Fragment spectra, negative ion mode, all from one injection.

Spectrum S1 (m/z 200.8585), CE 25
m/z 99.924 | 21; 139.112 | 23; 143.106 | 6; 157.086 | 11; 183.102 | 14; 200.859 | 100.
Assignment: Likely inorganic or metal-containing ion. This scan alone may not settle the call. Confidence 0.78. The spectrum may be mixed. Retention 3.7 min.

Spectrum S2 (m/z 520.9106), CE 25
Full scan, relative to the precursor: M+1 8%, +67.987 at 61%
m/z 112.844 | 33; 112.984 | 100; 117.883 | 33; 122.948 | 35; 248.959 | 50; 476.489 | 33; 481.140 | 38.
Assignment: Likely inorganic or metal-containing ion. Confidence 0.65. Retention 3.7 min.

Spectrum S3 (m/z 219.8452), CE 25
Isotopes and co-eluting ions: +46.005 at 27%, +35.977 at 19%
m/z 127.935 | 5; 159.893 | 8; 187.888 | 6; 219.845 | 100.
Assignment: Likely inorganic or metal-containing ion. This scan alone may not settle the call. Confidence 0.78. Retention 3.7 min.

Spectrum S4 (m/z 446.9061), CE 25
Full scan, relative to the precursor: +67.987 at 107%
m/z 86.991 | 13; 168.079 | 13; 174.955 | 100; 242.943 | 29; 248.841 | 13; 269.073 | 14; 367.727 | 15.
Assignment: Likely inorganic or metal-containing ion. Confidence 0.65. Retention 3.7 min.

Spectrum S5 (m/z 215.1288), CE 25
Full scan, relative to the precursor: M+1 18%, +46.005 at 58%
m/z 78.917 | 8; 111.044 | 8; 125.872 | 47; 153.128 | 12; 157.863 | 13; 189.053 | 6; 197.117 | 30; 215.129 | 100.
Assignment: Tentative composition C11H19O4-. This ion alone may not settle the call. Retention 3.8 min.

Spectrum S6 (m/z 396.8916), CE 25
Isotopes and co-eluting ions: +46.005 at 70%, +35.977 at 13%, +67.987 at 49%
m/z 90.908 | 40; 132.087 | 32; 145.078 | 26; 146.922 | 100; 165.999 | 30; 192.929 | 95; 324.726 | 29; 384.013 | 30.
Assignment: Likely inorganic or metal-containing ion. This scan alone may not settle the call. Confidence 0.78. Retention 3.8 min.

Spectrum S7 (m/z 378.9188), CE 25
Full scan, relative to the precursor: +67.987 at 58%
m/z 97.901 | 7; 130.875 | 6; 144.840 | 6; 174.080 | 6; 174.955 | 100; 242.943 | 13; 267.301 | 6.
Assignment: Likely inorganic or metal-containing ion. Confidence 0.65. Retention 3.8 min.

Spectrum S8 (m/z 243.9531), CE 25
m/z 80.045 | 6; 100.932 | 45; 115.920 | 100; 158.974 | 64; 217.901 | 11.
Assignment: Likely inorganic or metal-containing ion. Confidence 0.80. Retention 3.8 min.

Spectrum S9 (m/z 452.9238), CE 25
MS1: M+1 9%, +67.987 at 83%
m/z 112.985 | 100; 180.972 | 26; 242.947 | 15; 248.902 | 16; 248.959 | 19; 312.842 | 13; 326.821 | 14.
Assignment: Likely inorganic or metal-containing ion. Confidence 0.80. Retention 3.8 min.

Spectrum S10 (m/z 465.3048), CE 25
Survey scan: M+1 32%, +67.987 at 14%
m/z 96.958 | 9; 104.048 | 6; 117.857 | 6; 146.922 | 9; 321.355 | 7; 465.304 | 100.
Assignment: Tentative composition C27H45O4S-. Retention 3.7 min.

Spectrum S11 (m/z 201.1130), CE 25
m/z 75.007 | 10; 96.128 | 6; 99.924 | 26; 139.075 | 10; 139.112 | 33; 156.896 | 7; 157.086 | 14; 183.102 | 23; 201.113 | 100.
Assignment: Tentative composition C10H17O4-. This scan alone may not settle the call. The spectrum may be mixed. Retention 3.7 min.

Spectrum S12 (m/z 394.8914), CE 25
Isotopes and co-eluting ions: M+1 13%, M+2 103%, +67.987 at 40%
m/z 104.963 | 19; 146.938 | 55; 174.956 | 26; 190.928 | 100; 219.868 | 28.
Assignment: Likely inorganic or metal-containing ion. Confidence 0.65. Retention 3.7 min.

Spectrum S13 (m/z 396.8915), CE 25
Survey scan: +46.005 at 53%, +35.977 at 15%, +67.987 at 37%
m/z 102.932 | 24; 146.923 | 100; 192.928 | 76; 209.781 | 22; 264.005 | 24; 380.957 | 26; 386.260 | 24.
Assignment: Likely inorganic or metal-containing ion. Confidence 0.80. Retention 3.6 min.

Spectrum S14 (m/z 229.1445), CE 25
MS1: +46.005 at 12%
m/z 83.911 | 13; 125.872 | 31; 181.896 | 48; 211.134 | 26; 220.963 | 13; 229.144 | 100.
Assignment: Likely formula C12H22O4 ([M-H]-, ion C12H21O4-). Retention 3.7 min.

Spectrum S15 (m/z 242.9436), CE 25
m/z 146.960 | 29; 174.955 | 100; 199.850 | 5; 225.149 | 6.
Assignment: Likely inorganic or metal-containing ion. This scan alone may not settle the call. Confidence 0.78. The spectrum may be mixed. Retention 3.7 min.

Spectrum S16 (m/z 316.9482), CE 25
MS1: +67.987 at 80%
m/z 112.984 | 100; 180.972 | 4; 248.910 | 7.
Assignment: Likely inorganic or metal-containing ion. Confidence 0.80. Retention 3.8 min.

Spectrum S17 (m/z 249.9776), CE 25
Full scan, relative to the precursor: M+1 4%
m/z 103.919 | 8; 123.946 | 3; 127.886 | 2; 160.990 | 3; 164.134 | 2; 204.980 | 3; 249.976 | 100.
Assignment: Likely inorganic or metal-containing ion. Confidence 0.80. Retention 3.7 min.

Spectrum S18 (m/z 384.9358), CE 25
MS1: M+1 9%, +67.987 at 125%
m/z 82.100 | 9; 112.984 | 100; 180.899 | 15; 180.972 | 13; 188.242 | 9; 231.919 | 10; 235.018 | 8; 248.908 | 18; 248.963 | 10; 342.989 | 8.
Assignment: Likely inorganic or metal-containing ion. Confidence 0.80. Retention 3.7 min.

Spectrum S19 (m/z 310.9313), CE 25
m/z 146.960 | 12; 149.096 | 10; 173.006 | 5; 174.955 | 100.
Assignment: Likely inorganic or metal-containing ion. Confidence 0.65. The spectrum may be mixed. Retention 3.7 min.

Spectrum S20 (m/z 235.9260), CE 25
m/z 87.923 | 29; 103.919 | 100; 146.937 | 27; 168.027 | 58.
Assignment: Likely inorganic or metal-containing ion. Confidence 0.80. Retention 3.7 min.

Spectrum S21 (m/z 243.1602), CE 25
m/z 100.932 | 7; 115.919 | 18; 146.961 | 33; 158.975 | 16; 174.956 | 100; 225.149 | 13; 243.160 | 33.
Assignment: Tentative composition C13H23O4-. Much of the strong signal is not assigned to this ion. The spectrum may be mixed. Retention 3.7 min.

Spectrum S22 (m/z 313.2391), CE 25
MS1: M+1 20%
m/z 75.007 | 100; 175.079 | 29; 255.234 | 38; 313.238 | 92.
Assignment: Tentative composition C18H33O4-. This scan alone may not settle the call. Retention 3.6 min.

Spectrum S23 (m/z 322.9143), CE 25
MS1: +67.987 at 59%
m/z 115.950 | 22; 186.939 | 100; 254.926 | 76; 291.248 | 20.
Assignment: Likely inorganic or metal-containing ion. Confidence 0.65. Retention 3.7 min.

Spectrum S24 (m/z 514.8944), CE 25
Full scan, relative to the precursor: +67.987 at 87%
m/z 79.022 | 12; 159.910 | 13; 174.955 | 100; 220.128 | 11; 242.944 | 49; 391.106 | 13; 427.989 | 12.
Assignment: Likely inorganic or metal-containing ion. Confidence 0.65. Retention 3.8 min.

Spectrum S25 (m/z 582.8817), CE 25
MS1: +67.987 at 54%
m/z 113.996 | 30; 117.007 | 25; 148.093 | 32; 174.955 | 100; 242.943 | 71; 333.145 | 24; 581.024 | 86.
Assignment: Likely inorganic or metal-containing ion. This scan alone may not settle the call. Confidence 0.78. Retention 3.8 min.

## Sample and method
Instrument: Thermo Q Exactive Orbitrap
Method: negative ion mode
Run type: pooled QC
Sample metadata: chromatography: Reversed phase; ACQUITY UPLC CSH C18 (150 x 2.1mm,1.7um); sample source: Renal cancer cells (RCC4) Factor Value[Ion; material: Renal cancer cells (RCC4)
Title: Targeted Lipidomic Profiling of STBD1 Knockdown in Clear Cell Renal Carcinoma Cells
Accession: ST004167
